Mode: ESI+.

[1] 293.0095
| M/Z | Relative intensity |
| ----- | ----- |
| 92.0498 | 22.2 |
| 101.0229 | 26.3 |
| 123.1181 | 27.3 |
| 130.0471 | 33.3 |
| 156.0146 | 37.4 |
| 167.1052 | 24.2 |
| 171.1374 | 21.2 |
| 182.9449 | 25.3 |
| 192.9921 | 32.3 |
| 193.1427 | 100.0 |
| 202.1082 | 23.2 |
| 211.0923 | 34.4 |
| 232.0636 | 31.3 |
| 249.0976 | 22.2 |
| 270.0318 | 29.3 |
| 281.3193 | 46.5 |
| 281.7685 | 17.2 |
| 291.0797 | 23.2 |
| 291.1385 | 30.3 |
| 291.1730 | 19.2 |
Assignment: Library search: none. Formula: undetermined. Fragments with one fitting formula: 92.0498 C6H6N+. Eluted at 2.7 min.

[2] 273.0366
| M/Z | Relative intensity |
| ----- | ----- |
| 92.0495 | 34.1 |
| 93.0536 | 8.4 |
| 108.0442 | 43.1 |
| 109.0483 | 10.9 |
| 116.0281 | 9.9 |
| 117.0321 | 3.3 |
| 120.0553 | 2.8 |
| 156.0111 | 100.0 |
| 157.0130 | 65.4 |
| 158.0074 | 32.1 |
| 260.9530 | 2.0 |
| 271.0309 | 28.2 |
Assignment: C10H13N2O3S2+; most likely C10H12N2O3S2 as [M+H]+. No structure assigned. Likely class: Benzene and substituted derivatives. Eluted at 2.7 min.
Annotated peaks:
92.0495: C6H6N+ loss of C4H7NO3S2
108.0442: C6H6NO+ loss of C4H7NO2S2
156.0111: C6H6NO2S+ loss of C4H7NOS
157.0130: C7H9S2+ loss of C3H4N2O3
Possible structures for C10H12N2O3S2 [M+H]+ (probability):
Nc1ccc(S(=O)(=O)NC2CCSC2=O)cc1 (in silico), p=0.18
other, p=0.82

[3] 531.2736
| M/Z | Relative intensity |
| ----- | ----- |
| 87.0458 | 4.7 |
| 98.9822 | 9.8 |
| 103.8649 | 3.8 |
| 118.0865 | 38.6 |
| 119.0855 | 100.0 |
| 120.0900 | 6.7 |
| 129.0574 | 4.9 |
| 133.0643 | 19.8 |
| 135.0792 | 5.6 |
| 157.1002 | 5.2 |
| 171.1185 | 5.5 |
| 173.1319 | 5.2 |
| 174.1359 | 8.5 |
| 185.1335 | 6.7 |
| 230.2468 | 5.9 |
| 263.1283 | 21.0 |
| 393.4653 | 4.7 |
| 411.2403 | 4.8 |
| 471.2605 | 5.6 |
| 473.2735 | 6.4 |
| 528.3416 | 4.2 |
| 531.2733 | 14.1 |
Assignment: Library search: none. Formula: undetermined. Fragments with one fitting formula: 173.1319 C13H17+, 157.1002 C12H13+, 119.0855 C9H11+, 118.0865 C5H12NO2+. Eluted at 5.3 min.

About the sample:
Source: Homo sapiens
Acquired on: maXis impact HD
Sample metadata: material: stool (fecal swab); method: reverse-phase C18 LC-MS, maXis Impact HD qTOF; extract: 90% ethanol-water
Data set: American Gut Phase 1 - Metabolomics
Tags: human, stool, fecal, metabolome
Accession: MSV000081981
